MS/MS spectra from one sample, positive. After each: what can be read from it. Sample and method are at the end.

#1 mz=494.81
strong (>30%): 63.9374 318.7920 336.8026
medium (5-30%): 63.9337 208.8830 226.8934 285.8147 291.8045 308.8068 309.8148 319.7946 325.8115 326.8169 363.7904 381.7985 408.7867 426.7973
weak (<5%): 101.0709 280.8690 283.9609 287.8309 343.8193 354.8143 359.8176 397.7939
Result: Likely inorganic or metal-containing ion. Confidence 0.80. Retention 10.1 min.

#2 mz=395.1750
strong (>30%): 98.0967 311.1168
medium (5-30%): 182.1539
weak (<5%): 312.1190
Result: Small ions: 98.0967 C6H12N+. Retention 10.1 min.

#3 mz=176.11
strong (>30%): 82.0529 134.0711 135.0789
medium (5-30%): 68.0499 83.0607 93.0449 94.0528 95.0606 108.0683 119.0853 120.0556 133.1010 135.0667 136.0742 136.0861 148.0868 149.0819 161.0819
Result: No confident match or formula. Retention 10.1 min.

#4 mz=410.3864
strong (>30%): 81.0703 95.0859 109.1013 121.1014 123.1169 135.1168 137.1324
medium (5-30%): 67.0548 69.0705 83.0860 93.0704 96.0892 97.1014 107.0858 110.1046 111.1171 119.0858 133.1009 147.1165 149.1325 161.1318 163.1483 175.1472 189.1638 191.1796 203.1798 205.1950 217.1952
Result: Ion C30H49+, likely [M+H-H2O]+ of C30H50O; structure open. The selected precursor is its M+1 isotope peak. Confidence 0.73. Retention 10.2 min.

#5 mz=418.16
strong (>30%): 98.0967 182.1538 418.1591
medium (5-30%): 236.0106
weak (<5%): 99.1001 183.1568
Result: [M+Na]+ of C18H26N4O4S; best candidate, uncertain: CC(C)CC(=O)N1CCCC(COc2cccc3c2C(N)=NS(=O)(=O)N3)C1. The selected precursor is its M+1 isotope peak. Confidence 0.60. Retention 10.2 min.

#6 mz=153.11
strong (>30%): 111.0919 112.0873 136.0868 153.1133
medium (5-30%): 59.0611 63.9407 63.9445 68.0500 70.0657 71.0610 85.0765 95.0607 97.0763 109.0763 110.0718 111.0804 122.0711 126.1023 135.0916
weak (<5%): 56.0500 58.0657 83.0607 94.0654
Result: Small ions: 85.0765 C4H9N2+, 71.0610 C3H7N2+, 70.0657 C4H8N+, 59.0611 C2H7N2+, 56.0500 C3H6N+. Commonly read as 70.0657 (proline immonium), though other structures fit. Retention 10.2 min.

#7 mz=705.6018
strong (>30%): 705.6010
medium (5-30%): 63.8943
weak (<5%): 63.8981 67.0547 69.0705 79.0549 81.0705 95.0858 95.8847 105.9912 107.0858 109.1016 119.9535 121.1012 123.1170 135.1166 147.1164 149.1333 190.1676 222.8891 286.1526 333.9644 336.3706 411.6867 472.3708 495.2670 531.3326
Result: Small ions: 109.1016 C8H13+, 107.0858 C8H11+, 95.0858 C7H11+, 81.0705 C6H9+, 79.0549 C6H7+, 69.0705 C5H9+, 67.0547 C5H7+. Retention 10.3 min.

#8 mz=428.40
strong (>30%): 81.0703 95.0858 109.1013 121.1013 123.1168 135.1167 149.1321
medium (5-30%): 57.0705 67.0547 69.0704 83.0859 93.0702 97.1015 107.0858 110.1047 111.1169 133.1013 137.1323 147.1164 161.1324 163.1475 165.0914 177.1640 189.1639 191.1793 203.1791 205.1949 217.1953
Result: Small ions: 163.1475 C12H19+, 137.1323 C10H17+, 111.1169 C8H15+, 109.1013 C8H13+, 107.0858 C8H11+, 97.1015 C7H13+, 95.0858 C7H11+, 93.0702 C7H9+, 83.0859 C6H11+, 81.0703 C6H9+, 69.0704 C5H9+, 67.0547 C5H7+, 57.0705 C4H9+. Retention 10.3 min.

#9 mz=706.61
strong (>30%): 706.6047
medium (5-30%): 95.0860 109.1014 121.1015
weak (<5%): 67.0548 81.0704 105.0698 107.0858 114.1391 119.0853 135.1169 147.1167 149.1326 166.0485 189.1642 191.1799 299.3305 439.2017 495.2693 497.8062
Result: Tentative composition C44H81O6+. The selected precursor is its M+1 isotope peak. Confidence 0.50. Retention 10.3 min.

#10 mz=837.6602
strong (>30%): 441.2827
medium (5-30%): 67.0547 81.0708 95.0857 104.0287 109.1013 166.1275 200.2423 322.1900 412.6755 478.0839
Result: Small ions: 109.1013 C8H13+, 95.0857 C7H11+, 81.0708 C6H9+, 67.0547 C5H7+. Retention 10.3 min.

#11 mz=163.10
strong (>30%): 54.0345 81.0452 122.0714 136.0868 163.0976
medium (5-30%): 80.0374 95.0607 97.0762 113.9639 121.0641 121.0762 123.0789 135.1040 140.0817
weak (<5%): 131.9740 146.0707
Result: Small ions: 121.0762 C7H9N2+, 95.0607 C5H7N2+, 81.0452 C4H5N2+, 54.0345 C3H4N+. Retention 10.4 min.

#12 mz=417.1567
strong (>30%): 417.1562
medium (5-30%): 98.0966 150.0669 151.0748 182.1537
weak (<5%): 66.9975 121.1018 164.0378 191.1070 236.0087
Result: Small ions: 98.0966 C6H12N+. Retention 10.4 min.

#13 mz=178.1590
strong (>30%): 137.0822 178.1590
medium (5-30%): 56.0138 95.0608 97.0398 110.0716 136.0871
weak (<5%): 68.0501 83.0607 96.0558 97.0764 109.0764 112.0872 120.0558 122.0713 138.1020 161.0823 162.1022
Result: Small ions: 68.0501 C4H6N+. Retention 10.4 min.

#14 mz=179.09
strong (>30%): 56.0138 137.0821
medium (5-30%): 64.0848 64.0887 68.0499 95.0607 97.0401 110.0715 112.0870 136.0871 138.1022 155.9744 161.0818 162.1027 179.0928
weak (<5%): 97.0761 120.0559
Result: Small ions: 112.0870 C5H10N3+, 97.0401 C4H5N2O+, 95.0607 C5H7N2+, 68.0499 C4H6N+, 56.0138 C2H2NO+. Retention 10.5 min.

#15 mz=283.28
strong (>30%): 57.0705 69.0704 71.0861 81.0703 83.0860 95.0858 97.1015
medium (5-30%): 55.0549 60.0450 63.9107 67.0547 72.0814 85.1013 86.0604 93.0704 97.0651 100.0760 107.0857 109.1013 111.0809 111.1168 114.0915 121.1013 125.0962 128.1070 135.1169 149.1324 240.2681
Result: Small ions: 83.0860 C6H11+, 81.0703 C6H9+, 72.0814 C4H10N+, 71.0861 C5H11+, 69.0704 C5H9+, 67.0547 C5H7+, 60.0450 C2H6NO+, 57.0705 C4H9+, 55.0549 C4H7+. Retention 10.5 min.

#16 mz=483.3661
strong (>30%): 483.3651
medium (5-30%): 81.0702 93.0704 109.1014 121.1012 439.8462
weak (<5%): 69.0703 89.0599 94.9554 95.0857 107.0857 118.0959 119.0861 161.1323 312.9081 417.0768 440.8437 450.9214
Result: Small ions: 119.0861 C9H11+, 109.1014 C8H13+, 107.0857 C8H11+, 95.0857 C7H11+, 93.0704 C7H9+, 89.0599 C4H9O2+, 81.0702 C6H9+, 69.0703 C5H9+. Retention 10.5 min.

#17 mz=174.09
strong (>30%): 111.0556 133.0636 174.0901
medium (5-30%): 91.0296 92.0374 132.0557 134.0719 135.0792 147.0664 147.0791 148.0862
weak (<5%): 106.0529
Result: Small ions: 132.0557 C7H6N3+. Retention 10.5 min.

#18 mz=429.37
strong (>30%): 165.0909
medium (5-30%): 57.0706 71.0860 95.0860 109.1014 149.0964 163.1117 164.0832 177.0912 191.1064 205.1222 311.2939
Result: Small ions: 149.0964 C10H13O+, 109.1014 C8H13+, 95.0860 C7H11+, 71.0860 C5H11+, 57.0706 C4H9+. Retention 10.5 min.

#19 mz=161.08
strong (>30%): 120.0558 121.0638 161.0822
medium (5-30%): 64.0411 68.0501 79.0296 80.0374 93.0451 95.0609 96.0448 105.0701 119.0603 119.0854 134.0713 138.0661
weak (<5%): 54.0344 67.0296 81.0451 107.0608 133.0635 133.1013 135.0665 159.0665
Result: Small ions: 107.0608 C6H7N2+, 96.0448 C5H6NO+, 95.0609 C5H7N2+, 93.0451 C5H5N2+, 79.0296 C4H3N2+, 68.0501 C4H6N+, 67.0296 C3H3N2+, 54.0344 C3H4N+. Retention 10.5 min.

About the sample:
Source: Euphorbiaceae
Acquired on: Q-Exactive Plus
Preparation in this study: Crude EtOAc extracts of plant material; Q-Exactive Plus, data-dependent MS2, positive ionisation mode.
Method: Q-Exactive Plus, ddMS2, positive mode
Material: plant crude extract
Setting: New Caledonia
Extract: ethyl acetate
Dataset: New Caledonian Euphorbiaceae part1
MassIVE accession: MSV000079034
